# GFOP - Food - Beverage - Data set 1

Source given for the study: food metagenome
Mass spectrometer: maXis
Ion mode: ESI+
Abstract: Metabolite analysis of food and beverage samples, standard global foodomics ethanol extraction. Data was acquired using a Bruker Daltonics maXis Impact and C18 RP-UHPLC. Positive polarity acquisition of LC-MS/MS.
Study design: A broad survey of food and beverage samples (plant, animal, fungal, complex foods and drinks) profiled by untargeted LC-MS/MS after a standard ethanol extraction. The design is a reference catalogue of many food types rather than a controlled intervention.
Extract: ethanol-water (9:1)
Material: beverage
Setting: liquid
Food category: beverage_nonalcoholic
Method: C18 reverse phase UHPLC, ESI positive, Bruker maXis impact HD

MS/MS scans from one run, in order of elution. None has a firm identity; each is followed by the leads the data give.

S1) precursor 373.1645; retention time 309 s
strong (>30%): 137.0593 [C8H9O2+]
medium (5-30%): 122.0369 123.0439 [C7H7O2+] 138.0628 149.0597 [C9H9O2+] 177.0541 [C10H9O3+] 179.0692 [C10H11O3+]
weak (<5%): 49.0619 145.0300 149.0106 153.0519 177.0908
Tentatively Tetrahydrocurcumin, COc1cc(CCC(=O)CC(=O)CCc2ccc(O)c(OC)c2)ccc1O or a related isomer (C21H24O6, [M+H]+). (p = 0.65)

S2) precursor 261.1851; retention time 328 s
strong (>30%): 117.0693 [C9H9+] 131.0488 [C9H7O+] 137.0597 [C8H9O2+] 145.0645 [C10H9O+] 149.0126 163.0750 [C10H11O2+ (loss of C7H14)] 177.0906 [C11H13O2+ (loss of C6H12)]
medium (5-30%): 103.0533 [C8H7+] 131.0019 131.0850 [C10H11+] 151.0758 [C9H11O2+] 159.0799 [C11H11O+] 167.0232 191.1054 [C12H15O2+ (loss of C5H10)]
[M+H-H2O]+ of C17H26O3; best candidate, uncertain: Paradol, CCCCCCCC(=O)CCc1ccc(O)c(OC)c1. (p = 0.65).
Candidates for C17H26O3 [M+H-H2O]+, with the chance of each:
- Paradol, CCCCCCCC(=O)CCc1ccc(O)c(OC)c1, p=65%
- not listed, p=35%

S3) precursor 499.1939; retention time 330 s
strong (>30%): 499.1945 [precursor]
medium (5-30%): 137.0589 [C8H9O2+] 153.0543 [C8H9O3+] 163.0761 179.0704 [C10H11O3+] 379.1527 [C23H23O5+] 380.1548 439.1740 [C25H27O7+ (loss of H5NaO2)] 440.1761
weak (<5%): 175.0344 177.0552 193.0877 217.1221 [C14H17O2+] 441.1747
[M+Na]+ of C25H32O9; best candidate, uncertain: COc1cc(CCC(CC(CCc2cc(O)c(O)c(OC)c2)OC(C)=O)OC(C)=O)ccc1O. (p = 0.55).
Candidates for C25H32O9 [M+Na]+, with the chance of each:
- COc1cc(CCC(CC(CCc2cc(O)c(O)c(OC)c2)OC(C)=O)OC(C)=O)ccc1O, p=55%
- not listed, p=45%

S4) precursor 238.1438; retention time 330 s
strong (>30%): 178.1224 [C11H16NO+ (loss of C2H4O2)]
medium (5-30%): 109.0641 [C7H9O+] 119.0839 136.1121 [C9H14N+] 137.0965 [C9H13O+] 148.0746 [C9H10NO+ (loss of C4H10O2)] 150.1279 [C10H16N+ (loss of C3H4O3)] 179.1268 238.1422 [precursor]
weak (<5%): 162.0937
Ion C13H20NO3+, likely [M+H]+ of C13H19NO3; structure open. (p = 0.86)

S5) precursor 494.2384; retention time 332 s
strong (>30%): 137.0593 [C8H9O2+] 153.0545 [C8H9O3+] 163.0759 179.0703 [C10H11O3+]
medium (5-30%): 138.0647 154.0580 177.0522 180.0719 193.0858 [C11H13O3+] 217.1225 [C14H17O2+] 233.1137 333.1995 357.1703 [C21H25O5+] 439.1692
Tentatively COc1cc(CCC(CC(CCc2cc(O)c(O)c(OC)c2)OC(C)=O)OC(C)=O)ccc1O or a related isomer (C25H32O9, [M+NH4]+). Class: Diarylheptanoids. (p = 0.52).
Candidates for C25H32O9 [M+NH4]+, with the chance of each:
- COc1cc(CCC(CC(CCc2cc(O)c(O)c(OC)c2)OC(C)=O)OC(C)=O)ccc1O, p=39%
- not listed, p=61%

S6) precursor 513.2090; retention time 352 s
strong (>30%): 167.0695 [C9H11O3+] 453.1892 513.2106 [precursor]
medium (5-30%): 137.0591 [C8H9O2+] 163.0754 [C10H11O2+] 189.0509 [C9H10NaO3+] 193.0860 [C11H13O3+] 217.1211 [C14H17O2+] 393.1677 394.1688 454.1917
weak (<5%): 151.0765 177.0904 [C11H13O2+] 371.1810 [C20H28NaO5+]
[M+Na]+ of C26H34O9; best candidate, uncertain: COc1cc(CCC(CC(CCc2cc(OC)c(O)c(OC)c2)OC(C)=O)OC(C)=O)ccc1O. Class: Diarylheptanoids. (p = 0.66).
Candidates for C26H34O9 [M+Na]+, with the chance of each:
- COc1cc(CCC(CC(CCc2cc(OC)c(O)c(OC)c2)OC(C)=O)OC(C)=O)ccc1O, p=66%
- not listed, p=34%

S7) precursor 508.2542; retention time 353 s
strong (>30%): 137.0599 [C8H9O2+] 167.0700 [C9H11O3+] 193.0859 [C11H13O3+]
medium (5-30%): 138.0658 161.0613 163.0754 [C10H11O2+] 177.0915 194.0918 207.0999 [C12H15O3+] 217.1227 [C14H17O2+] 247.1356 371.1848 [C22H27O5+] 393.1677 [C24H25O5+] 453.1892
[M+NH4]+ of C26H34O9; best candidate, uncertain: COc1cc(CCC(CC(CCc2cc(OC)c(O)c(OC)c2)OC(C)=O)OC(C)=O)ccc1O. Class: Diarylheptanoids. (p = 0.55).
Candidates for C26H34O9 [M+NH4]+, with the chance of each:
- COc1cc(CCC(CC(CCc2cc(OC)c(O)c(OC)c2)OC(C)=O)OC(C)=O)ccc1O, p=55%
- not listed, p=45%

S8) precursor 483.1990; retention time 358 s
strong (>30%): 137.0598 [C8H9O2+] 483.1996 [precursor]
medium (5-30%): 138.0625 159.0405 [C8H8NaO2+] 163.0746 [C10H11O2+] 363.1537 [C21H24NaO4+] 423.1798 [C25H27O6+ (loss of H5NaO2)] 424.1819
weak (<5%): 177.0889 [C9H14NaO2+] 200.2417 203.0509 217.1163 341.1743 [C21H25O4+] 364.1629
[M+Na]+ of C25H32O8; best candidate, uncertain: Diacetoxy-1,7-bis-(4-hydroxy-3-methoxy-phenyl)heptane, COc1cc(CCC(CC(CCc2ccc(O)c(OC)c2)OC(C)=O)OC(C)=O)ccc1O. (p = 0.68).
Candidates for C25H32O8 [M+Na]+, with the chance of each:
- Diacetoxy-1,7-bis-(4-hydroxy-3-methoxy-phenyl)heptane, COc1cc(CCC(CC(CCc2ccc(O)c(OC)c2)OC(C)=O)OC(C)=O)ccc1O, p=68%
- not listed, p=32%

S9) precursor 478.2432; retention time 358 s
strong (>30%): 137.0585 [C8H9O2+] 163.0749 [C10H11O2+]
medium (5-30%): 131.0475 138.0605 177.0917 217.1217 [C14H17O2+] 341.1734 [C21H25O4+] 423.1791
weak (<5%): 164.0764 185.0944 218.1270 363.1581
[M+NH4]+ of C25H32O8; best candidate, uncertain: Diacetoxy-1,7-bis-(4-hydroxy-3-methoxy-phenyl)heptane, COc1cc(CCC(CC(CCc2ccc(O)c(OC)c2)OC(C)=O)OC(C)=O)ccc1O. (p = 0.60).
Candidates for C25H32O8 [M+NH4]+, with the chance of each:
- Diacetoxy-1,7-bis-(4-hydroxy-3-methoxy-phenyl)heptane, COc1cc(CCC(CC(CCc2ccc(O)c(OC)c2)OC(C)=O)OC(C)=O)ccc1O, p=60%
- not listed, p=40%

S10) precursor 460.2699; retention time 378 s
strong (>30%): 119.0852 135.0801
medium (5-30%): 107.0856 120.0878 129.0544
weak (<5%): 91.0532 111.0435 133.0645 136.0839 147.0634 281.1363 415.2083
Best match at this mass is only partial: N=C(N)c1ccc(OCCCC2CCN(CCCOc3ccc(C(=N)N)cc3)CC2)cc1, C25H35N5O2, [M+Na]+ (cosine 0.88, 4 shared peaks). Fragments with one fitting formula: 135.0801 C9H11O+, 129.0544 C6H9O3+, 119.0852 C9H11+, 107.0856 C8H11+.

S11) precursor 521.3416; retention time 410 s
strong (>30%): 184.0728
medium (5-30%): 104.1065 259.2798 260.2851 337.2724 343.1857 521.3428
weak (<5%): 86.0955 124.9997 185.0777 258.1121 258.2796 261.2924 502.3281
Tentatively the lipid LPC 18:2 (C26H50NO7P, [M+H]+). What was isolated is the M+1 isotope of that ion. (p = 0.55)

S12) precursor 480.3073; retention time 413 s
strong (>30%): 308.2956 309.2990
Best ion formula, uncertain: C23H47NO7P+. This scan alone may not settle the call.

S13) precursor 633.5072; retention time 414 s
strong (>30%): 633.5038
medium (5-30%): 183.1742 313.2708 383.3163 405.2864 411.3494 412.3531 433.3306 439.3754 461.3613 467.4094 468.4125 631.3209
Best ion formula, uncertain: C37H70NaO6+. This scan alone may not settle the call.

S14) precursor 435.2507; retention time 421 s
strong (>30%): 337.2735 [C21H37O3+ (loss of H3PO4)]
medium (5-30%): 81.0707 95.0852 [C7H11+] 98.9831 [H4O4P+] 109.0985 123.1159 [C9H15+] 133.1015 [C10H13+] 155.0098 [C3H8O5P+] 173.0202 [C3H10O6P+] 245.2230 263.2361 [C18H31O+] 338.2760
weak (<5%): 107.0860 [C8H11+] 161.1322 [C12H17+]
Tentatively the lipid LPA 18:2 (C21H39O7P, [M+H]+). (p = 0.58)

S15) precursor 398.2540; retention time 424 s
strong (>30%): 137.0592 [C8H9O2+] 163.0748 [C10H11O2+]
medium (5-30%): 131.0486 [C9H7O+] 138.0632 177.0910 [C11H13O2+] 261.1843 [C17H25O2+]
weak (<5%): 145.0652 [C10H9O+] 164.0781 191.1059
Tentatively Diacetoxy-6-gingerdiol, CCCCCC(CC(CCc1ccc(O)c(OC)c1)OC(C)=O)OC(C)=O or a related isomer (C21H32O6, [M+NH4]+). Class: Fatty Acyls. (p = 0.65).
Candidates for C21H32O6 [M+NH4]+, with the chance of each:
- Diacetoxy-6-gingerdiol, CCCCCC(CC(CCc1ccc(O)c(OC)c1)OC(C)=O)OC(C)=O, p=65%
- not listed, p=35%

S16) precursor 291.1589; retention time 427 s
strong (>30%): 137.0586 [C8H9O2+] 145.0277 [C9H5O2+] 177.0536 [C10H9O3+ feruloyl acylium]
medium (5-30%): 99.0800 [C6H11O+] 117.0318 141.0906 [C8H13O2+ from *C(=O)C=C(O)CCCCC] 143.0482 [C10H7O+] 149.0589 [C9H9O2+ from *C=Cc1ccc(O)c(OC)c1] 175.0748 [C11H11O2+] 178.0581 203.0708 241.1240 273.1491 291.1577 [precursor]
Likely 1-Dehydro-[6]-gingerdione, CCCCCC(O)=CC(=O)C=Cc1ccc(O)c(OC)c1 (C17H22O4, [M+H]+). (p = 0.74).
Candidates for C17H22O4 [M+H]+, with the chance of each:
- 1-Dehydro-[6]-gingerdione, CCCCCC(O)=CC(=O)C=Cc1ccc(O)c(OC)c1, p=74%
- not listed, p=26%

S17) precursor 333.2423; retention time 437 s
strong (>30%): 137.0583 [C8H9O2+] 145.0641 [C10H9O+] 177.0910 [C11H13O2+]
medium (5-30%): 115.0538 [C9H7+] 117.0692 [C9H9+] 131.0480 [C9H7O+] 146.0671 162.0672 [C10H10O2+•] 175.0756 [C11H11O2+] 178.0944 189.0916
weak (<5%): 103.0526 143.0486 163.0740 [C10H11O2+]
Likely 10-Gingerol, CCCCCCCCCC(O)CC(=O)CCc1ccc(O)c(OC)c1 or a close isomer (C21H34O4, [M+H-H2O]+). (p = 0.74).
Candidates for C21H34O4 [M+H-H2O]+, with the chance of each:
- 10-Gingerol, CCCCCCCCCC(O)CC(=O)CCc1ccc(O)c(OC)c1, p=74%
- not listed, p=26%

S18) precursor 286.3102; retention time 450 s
strong (>30%): 286.3108 [precursor]
medium (5-30%): 268.2986 [C18H38N+ (loss of H2O)] 269.3042
weak (<5%): 58.0682 172.9526 180.0820
Tentatively the lipid SPB 18:0;O (C18H39NO, [M+H]+). (p = 0.53)

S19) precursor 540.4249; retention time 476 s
strong (>30%): 340.3212 [C21H42NO2+] 540.4256 [precursor]
medium (5-30%): 102.0913 [C5H12NO+] 123.1160 [C9H15+] 283.2629 [C18H35O2+] 284.2675 341.3256 366.3372 [C23H44NO2+]
weak (<5%): 300.2901 [C18H38NO2+] 342.3241
Ion C31H58NO6+, likely [M+H]+ of C31H57NO6; structure open. (p = 0.81).
Candidates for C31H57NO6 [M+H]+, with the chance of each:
- CCCCCCCCCCCCCCCC(=O)OCCN1C(C)(C)CC(OC(=O)CCC(=O)O)CC1(C)C (in silico), p=23%
- not listed, p=77%

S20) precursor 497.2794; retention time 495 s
strong (>30%): 441.2161 [C24H35NaO4P+ (loss of C4H8)] 497.2791 [precursor]
medium (5-30%): 442.2200 494.5577 495.5657
weak (<5%): 137.0590
[M+Na]+ of C28H43O4P; best candidate, uncertain: bis(2,4-ditert-butylphenyl) hydrogen phosphate, CC(C)(C)c1ccc(OP(=O)(O)Oc2ccc(C(C)(C)C)cc2C(C)(C)C)c(C(C)(C)C)c1. Class: Organic phosphoric acids and derivatives. Another ion of the same compound would help confirm this. (p = 0.54)

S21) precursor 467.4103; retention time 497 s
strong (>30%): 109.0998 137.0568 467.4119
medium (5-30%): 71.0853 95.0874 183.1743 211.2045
Best ion formula, uncertain: C29H55O4+.

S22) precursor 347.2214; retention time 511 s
strong (>30%): 145.0283 [C9H5O2+] 177.0545 [C10H9O3+] 347.2224 [precursor]
medium (5-30%): 95.0857 [C7H11+] 137.0586 [C8H9O2+] 143.0484 [C10H7O+] 145.0627 149.0610 155.1422 [C10H19O+ from *C(=O)CCCCCCCCC] 178.0583 197.1543 203.0716 297.1854 [C20H25O2+ (loss of CH6O2)] 329.2109 [C21H29O3+ (loss of H2O)]
Likely CCCCCCCCCC(=O)C=C(O)C=Cc1ccc(O)c(OC)c1 (C21H30O4, [M+H]+). (p = 0.75).
Candidates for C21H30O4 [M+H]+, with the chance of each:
- CCCCCCCCCC(=O)C=C(O)C=Cc1ccc(O)c(OC)c1, p=75%
- not listed, p=25%

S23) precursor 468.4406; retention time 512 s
strong (>30%): 311.2946 [C20H39O2+] 368.3520 [C23H46NO2+] 466.5349 468.4385 [precursor]
medium (5-30%): 102.0908 [C5H12NO+] 123.1179 312.2942 328.3198 [C20H42NO2+] 369.3564
weak (<5%): 95.0854 183.1728 211.2076 329.3213 412.3794
The ion is C29H58NO3+. This scan alone may not settle the call. (p = 0.98)

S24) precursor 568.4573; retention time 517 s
strong (>30%): 368.3518 [C23H46NO2+]
medium (5-30%): 102.0887 109.1021 123.1160 [C9H15+] 229.1431 [C12H21O4+] 311.2938 [C20H39O2+] 312.2967 369.3552 467.3730 [C28H51O5+] 468.3757 568.4564 [precursor]
weak (<5%): 155.1065 [C9H15O2+] 370.3601 394.3706
Ion C33H62NO6+, likely [M+H]+ of C33H61NO6; structure open. (p = 0.85).
Candidates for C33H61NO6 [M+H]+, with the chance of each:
- CCCCCCCCCCCCCCCCCC(=O)OCCN1C(C)(C)CC(OC(=O)CCC(=O)O)CC1(C)C (in silico), p=22%
- not listed, p=78%

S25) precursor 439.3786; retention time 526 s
strong (>30%): 95.0846 [C7H11+] 109.1012 [C8H13+] 183.1750 439.3780 [precursor]
medium (5-30%): 81.0707 85.1008 [C6H13+] 123.1170 [C9H15+]
The ion is C27H51O4+. (p = 0.99)

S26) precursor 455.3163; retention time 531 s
strong (>30%): 137.0587 [C8H9O2+] 452.5185
medium (5-30%): 138.0634 453.5211
weak (<5%): 109.1038 177.0911 [C11H13O2+] 197.1527 [C12H21O2+]
Best ion formula, uncertain: C29H43O4+. This scan alone may not settle the call. (p = 0.78)

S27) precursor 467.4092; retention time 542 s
strong (>30%): 109.1008 [C8H13+] 467.4109 [precursor]
medium (5-30%): 85.0994 95.0854 [C7H11+] 97.1001 [C7H13+] 123.1142 137.1317 [C10H17+] 165.1627 [C12H21+] 183.1735 [C12H23O+] 184.1756 211.2019
Best ion formula, uncertain: C29H55O4+.

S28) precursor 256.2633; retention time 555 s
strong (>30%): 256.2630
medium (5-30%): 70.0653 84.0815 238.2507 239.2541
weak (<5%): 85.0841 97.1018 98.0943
The ion is C16H34NO+. This scan alone may not settle the call.

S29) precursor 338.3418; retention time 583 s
strong (>30%): 83.0852 [C6H11+] 95.0855 [C7H11+] 97.0649 [C6H9O+] 97.1019 100.0751 [C5H10NO+] 111.0787 114.0909 [C6H12NO+] 121.1007 [C9H13+] 128.1062 [C7H14NO+] 135.1160 [C10H15+] 149.1335 303.3047 [C22H39+ (loss of H2O + NH3)] 321.3138 [C22H41O+ (loss of NH3)] 338.3421 [precursor]
Ion C22H44NO+, likely [M+H]+ of C22H43NO; structure open. (p = 0.96)
